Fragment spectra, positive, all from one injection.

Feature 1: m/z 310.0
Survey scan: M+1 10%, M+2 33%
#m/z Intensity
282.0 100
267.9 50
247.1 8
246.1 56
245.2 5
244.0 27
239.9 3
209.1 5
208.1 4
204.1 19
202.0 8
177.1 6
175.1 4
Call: Reads as inorganic or metal-containing ion. This scan alone may not settle the call. Retention time: 6.0 min. CE 35.

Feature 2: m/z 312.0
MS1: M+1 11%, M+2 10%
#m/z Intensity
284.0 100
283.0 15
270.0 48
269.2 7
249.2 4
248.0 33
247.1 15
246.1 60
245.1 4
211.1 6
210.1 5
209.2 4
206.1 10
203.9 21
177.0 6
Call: Reads as inorganic or metal-containing ion. This scan alone may not settle the call. Retention time: 5.3 min. CE 35.

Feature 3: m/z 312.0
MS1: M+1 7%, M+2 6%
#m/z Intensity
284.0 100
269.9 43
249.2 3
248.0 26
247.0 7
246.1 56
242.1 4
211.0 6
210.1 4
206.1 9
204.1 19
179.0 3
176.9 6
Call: Reads as inorganic or metal-containing ion. This scan alone may not settle the call. Retention time: 4.1 min. CE 35.

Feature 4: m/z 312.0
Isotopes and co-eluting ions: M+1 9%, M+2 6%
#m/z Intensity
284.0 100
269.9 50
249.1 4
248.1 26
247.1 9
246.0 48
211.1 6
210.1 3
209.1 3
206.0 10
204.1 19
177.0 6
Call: Reads as inorganic or metal-containing ion. Retention time: 4.9 min. CE 35.

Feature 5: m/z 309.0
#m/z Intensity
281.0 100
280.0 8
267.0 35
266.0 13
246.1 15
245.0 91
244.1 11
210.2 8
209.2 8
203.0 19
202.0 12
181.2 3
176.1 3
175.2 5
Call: Reads as siloxane background ion. This scan alone may not settle the call. Retention time: 1.8 min. CE 35.

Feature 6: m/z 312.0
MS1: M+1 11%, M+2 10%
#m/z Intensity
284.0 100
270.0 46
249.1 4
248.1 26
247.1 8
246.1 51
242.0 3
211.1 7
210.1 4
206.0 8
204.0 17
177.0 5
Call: Reads as inorganic or metal-containing ion. This scan alone may not settle the call. Retention time: 4.6 min. CE 35.

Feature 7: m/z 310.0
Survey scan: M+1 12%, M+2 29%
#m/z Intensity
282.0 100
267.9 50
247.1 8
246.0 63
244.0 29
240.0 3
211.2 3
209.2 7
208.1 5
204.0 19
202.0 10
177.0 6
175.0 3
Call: Reads as inorganic or metal-containing ion. This scan alone may not settle the call. Retention time: 5.3 min. CE 35.

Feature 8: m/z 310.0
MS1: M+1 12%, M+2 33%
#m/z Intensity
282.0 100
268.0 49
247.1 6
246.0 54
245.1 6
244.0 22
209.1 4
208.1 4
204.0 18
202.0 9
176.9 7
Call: Reads as inorganic or metal-containing ion. This scan alone may not settle the call. Retention time: 3.0 min. CE 35.

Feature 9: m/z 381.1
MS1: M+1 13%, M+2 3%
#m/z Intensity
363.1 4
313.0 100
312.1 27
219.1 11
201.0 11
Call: Reads as inorganic or metal-containing ion. This scan alone may not settle the call. Retention time: 6.8 min. CE 35.

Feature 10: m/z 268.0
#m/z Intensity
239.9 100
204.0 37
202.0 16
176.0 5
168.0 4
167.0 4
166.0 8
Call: Reads as inorganic or metal-containing ion. This scan alone may not settle the call. Retention time: 0.6 min. CE 35.

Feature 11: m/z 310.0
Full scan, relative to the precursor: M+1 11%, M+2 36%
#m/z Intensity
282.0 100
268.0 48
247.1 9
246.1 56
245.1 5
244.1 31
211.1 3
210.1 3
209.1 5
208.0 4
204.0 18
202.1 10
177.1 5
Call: Reads as inorganic or metal-containing ion. This scan alone may not settle the call. Retention time: 2.2 min. CE 35.

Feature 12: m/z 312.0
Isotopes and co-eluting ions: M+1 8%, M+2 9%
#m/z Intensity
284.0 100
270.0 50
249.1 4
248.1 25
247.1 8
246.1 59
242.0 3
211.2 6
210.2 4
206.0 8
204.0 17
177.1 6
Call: Reads as inorganic or metal-containing ion. This scan alone may not settle the call. Retention time: 1.8 min. CE 35.

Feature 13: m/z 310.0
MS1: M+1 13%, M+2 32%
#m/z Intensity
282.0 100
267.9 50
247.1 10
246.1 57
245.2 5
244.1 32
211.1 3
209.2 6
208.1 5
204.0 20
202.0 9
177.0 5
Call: Reads as inorganic or metal-containing ion. This scan alone may not settle the call. Retention time: 3.8 min. CE 35.

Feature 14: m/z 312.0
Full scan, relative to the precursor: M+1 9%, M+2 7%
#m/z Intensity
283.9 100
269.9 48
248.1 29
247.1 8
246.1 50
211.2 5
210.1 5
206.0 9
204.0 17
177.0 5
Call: Reads as inorganic or metal-containing ion. This scan alone may not settle the call. Retention time: 3.0 min. CE 35.

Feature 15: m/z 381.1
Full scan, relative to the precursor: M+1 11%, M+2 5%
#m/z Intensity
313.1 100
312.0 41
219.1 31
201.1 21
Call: Reads as inorganic or metal-containing ion. This scan alone may not settle the call. Retention time: 6.4 min. CE 35.

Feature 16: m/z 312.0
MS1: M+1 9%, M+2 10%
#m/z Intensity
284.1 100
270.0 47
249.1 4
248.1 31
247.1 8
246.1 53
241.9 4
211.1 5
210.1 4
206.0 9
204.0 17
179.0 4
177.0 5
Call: Reads as inorganic or metal-containing ion. This scan alone may not settle the call. Retention time: 1.0 min. CE 35.

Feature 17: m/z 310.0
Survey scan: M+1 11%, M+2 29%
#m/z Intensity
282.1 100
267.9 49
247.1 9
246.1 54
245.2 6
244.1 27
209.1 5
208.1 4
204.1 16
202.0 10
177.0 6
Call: Reads as inorganic or metal-containing ion. This scan alone may not settle the call. Retention time: 4.6 min. CE 35.

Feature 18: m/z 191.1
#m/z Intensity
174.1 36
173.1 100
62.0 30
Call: Tentative composition C7H15N2O4+. This scan alone may not settle the call. Retention time: 6.3 min. CE 35.

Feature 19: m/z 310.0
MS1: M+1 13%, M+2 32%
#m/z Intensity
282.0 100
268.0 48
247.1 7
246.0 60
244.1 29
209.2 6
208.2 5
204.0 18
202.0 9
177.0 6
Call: Reads as inorganic or metal-containing ion. This scan alone may not settle the call. Retention time: 1.1 min. CE 35.

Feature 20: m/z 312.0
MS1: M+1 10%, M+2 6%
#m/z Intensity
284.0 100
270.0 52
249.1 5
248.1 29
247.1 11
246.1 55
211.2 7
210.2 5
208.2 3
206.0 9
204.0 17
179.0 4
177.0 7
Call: Reads as inorganic or metal-containing ion. This scan alone may not settle the call. Retention time: 2.2 min. CE 35.

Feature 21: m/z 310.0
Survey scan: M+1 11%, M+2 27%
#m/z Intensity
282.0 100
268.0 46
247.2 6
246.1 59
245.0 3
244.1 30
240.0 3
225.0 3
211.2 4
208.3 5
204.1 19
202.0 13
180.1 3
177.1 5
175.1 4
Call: Reads as inorganic or metal-containing ion. This scan alone may not settle the call. Retention time: 1.8 min. CE 35.

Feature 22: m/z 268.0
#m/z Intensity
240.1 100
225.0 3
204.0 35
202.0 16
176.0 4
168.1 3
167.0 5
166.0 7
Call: Reads as inorganic or metal-containing ion. This scan alone may not settle the call. Retention time: 1.0 min. CE 35.

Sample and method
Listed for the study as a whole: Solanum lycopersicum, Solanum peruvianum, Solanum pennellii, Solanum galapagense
Instrument: LTQ-FT (Thermo Fisher Scientific)
Sample metadata: cultivar: LA0716; tissue: fruit; organism: Solanum pennellii
Title: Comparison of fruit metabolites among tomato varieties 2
